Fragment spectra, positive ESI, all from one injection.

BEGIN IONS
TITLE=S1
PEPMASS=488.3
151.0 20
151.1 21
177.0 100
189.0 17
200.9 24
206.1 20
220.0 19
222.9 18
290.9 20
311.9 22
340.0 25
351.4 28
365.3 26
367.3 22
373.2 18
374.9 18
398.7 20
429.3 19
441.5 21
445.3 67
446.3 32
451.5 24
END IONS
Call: Composition C23H48NNaO6P+; not identified further. This scan alone may not settle the call. RT = 7.0 min

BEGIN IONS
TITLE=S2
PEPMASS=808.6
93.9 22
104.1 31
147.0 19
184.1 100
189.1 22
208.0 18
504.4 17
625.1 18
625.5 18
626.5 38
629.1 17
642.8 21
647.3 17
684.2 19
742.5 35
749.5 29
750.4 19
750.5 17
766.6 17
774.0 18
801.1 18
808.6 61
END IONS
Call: Tentatively the lipid PC 38:4;O (C46H84NO9P, [M+H-H2O]+). RT = 7.4 min

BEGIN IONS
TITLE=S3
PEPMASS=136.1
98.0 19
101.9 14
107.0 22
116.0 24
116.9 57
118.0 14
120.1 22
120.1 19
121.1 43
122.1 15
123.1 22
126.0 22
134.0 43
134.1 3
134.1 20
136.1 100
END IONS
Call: Composition C9H14N+; not identified further. This scan alone may not settle the call. RT = 6.8 min

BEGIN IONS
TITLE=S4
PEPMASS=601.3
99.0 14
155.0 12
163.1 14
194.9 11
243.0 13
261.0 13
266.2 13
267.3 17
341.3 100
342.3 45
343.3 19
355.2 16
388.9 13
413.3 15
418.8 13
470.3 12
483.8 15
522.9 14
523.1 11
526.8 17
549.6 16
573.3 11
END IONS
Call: Best ion formula, uncertain: C27H54O12P+. This scan alone may not settle the call. RT = 6.6 min

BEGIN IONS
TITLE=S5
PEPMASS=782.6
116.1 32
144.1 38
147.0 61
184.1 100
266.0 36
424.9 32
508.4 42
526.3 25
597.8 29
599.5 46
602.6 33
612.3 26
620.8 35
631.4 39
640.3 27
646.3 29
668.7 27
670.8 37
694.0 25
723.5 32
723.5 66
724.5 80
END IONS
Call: Best ion formula, uncertain: C44H81NO8P+. This scan alone may not settle the call. RT = 6.6 min

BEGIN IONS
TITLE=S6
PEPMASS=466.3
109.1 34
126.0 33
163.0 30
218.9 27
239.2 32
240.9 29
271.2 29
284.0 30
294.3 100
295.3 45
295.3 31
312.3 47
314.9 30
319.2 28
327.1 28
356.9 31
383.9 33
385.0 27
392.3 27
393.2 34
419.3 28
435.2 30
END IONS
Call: Best ion formula, uncertain: C23H49NO6P+. This scan alone may not settle the call. RT = 7.0 min

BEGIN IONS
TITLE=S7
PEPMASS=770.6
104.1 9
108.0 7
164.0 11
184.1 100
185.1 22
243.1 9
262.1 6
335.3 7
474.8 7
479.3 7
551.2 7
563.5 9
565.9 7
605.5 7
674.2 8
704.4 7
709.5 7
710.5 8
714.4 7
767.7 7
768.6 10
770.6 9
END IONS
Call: C44H85NO7P+; most likely C44H84NO7P as [M+H]+. No structure assigned. Likely class: Glycerophospholipids. (p = 0.74). RT = 7.5 min

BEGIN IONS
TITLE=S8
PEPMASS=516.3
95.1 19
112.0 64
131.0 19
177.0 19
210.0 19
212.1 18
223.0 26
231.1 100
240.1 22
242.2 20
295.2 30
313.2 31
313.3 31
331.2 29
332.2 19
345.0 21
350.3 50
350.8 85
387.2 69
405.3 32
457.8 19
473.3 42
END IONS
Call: Composition C25H52NNaO6P+; not identified further. Another ion of the same compound would help confirm this. RT = 7.6 min

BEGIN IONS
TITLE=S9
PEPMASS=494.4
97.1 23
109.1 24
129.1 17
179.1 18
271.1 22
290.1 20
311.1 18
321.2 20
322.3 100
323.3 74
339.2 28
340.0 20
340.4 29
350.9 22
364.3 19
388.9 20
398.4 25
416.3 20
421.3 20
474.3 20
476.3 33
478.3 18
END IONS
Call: Composition C25H53NO6P+; not identified further. This scan alone may not settle the call. RT = 7.6 min

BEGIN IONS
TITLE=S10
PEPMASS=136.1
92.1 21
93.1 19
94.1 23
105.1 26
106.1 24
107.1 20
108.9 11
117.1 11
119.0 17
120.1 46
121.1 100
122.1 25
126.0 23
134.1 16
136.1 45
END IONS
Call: Composition C9H14N+; not identified further. This scan alone may not settle the call. RT = 7.7 min

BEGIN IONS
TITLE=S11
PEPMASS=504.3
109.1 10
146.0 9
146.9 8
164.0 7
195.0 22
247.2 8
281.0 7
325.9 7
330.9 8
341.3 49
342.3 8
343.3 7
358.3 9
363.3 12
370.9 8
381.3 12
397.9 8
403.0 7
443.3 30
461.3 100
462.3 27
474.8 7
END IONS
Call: Tentatively the lipid LPE 18:0 (C23H48NO7P, [M+Na]+). (p = 0.57). RT = 6.7 min

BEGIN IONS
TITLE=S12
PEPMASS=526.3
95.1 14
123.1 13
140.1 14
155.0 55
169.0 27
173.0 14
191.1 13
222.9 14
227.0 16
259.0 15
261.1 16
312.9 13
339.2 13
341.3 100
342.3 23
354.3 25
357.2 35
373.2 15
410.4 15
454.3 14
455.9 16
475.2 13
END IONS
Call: Best ion formula, uncertain: C24H49NO9P+. RT = 6.7 min

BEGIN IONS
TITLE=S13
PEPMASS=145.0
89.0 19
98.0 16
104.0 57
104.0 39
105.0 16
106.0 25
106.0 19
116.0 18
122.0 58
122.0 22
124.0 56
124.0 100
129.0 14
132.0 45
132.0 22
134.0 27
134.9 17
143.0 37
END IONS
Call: Likely inorganic or metal-containing ion. (p = 0.65). RT = 7.3 min

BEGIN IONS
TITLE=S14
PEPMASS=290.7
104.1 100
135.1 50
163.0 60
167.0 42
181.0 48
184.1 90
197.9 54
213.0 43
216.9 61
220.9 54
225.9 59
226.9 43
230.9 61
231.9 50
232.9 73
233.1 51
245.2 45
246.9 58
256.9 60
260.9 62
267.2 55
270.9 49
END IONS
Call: Likely inorganic or metal-containing ion. (p = 0.65). RT = 6.9 min

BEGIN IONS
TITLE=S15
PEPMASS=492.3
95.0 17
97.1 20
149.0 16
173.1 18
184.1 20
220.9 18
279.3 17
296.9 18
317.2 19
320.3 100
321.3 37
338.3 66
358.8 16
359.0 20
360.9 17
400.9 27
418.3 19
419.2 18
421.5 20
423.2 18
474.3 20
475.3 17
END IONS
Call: Composition C25H51NO6P+; not identified further. This scan alone may not settle the call. RT = 7.0 min

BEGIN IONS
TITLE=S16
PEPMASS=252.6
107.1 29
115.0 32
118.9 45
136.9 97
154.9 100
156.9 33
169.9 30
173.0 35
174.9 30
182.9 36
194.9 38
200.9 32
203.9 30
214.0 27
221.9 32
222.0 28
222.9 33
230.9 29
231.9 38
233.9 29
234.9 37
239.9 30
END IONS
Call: Likely inorganic or metal-containing ion. (p = 0.65). RT = 6.9 min

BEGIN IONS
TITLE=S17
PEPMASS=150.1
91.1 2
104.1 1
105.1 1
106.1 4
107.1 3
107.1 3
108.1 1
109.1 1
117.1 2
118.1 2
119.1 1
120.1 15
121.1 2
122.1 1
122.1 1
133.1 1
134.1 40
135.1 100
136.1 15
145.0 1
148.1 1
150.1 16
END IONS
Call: Composition C10H16N+; not identified further. Likely class: Pyridines and derivatives. This scan alone may not settle the call. (p = 0.95). RT = 7.6 min

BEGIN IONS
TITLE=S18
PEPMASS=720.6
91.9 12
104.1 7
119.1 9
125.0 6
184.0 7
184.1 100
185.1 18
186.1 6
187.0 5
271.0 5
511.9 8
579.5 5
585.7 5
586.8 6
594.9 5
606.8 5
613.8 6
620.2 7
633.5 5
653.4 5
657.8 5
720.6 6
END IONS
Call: Likely the lipid PC O-32:0 (C40H82NO7P, [M+H]+). (p = 0.74). RT = 7.6 min

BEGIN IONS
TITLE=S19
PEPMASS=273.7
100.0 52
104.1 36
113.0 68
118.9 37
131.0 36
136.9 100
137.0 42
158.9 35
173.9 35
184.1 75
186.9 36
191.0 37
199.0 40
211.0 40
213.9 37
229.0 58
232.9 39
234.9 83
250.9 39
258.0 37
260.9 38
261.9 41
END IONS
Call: Likely inorganic or metal-containing ion. (p = 0.65). RT = 6.6 min

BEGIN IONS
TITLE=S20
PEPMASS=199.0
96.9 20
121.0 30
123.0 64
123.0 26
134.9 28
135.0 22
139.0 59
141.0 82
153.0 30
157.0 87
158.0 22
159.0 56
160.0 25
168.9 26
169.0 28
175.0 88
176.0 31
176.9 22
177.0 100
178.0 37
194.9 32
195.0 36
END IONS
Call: Likely inorganic or metal-containing ion. (p = 0.80). RT = 7.3 min

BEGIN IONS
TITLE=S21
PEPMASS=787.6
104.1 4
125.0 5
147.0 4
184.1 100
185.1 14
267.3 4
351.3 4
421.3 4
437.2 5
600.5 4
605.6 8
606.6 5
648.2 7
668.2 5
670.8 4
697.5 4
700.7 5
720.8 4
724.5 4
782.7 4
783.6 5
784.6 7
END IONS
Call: Best ion formula, uncertain: C44H85NO8P+. The selected precursor is its M+1 isotope peak. (p = 0.88). RT = 7.1 min

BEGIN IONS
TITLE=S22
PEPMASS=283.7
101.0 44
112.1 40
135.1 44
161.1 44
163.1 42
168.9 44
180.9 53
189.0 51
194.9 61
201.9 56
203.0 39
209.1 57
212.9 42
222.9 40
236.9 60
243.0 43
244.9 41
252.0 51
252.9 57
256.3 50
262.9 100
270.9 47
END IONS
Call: Likely inorganic or metal-containing ion. (p = 0.65). RT = 7.1 min

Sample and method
Organism or sample type: Homo sapiens
Mass spectrometer: maXis
Study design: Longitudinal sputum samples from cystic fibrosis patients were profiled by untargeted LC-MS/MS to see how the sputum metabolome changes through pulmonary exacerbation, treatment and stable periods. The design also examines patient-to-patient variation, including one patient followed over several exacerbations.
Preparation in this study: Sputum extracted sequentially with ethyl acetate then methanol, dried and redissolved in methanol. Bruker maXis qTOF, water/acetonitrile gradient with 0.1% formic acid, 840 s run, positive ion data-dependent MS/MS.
This injection: clinical group: cystic fibrosis; method: Bruker maXis qTOF, positive mode, LC-MS/MS; material: sputum; extract: ethyl acetate then methanol
Study: CF Sputum Samples Exacerbation Longitudinal
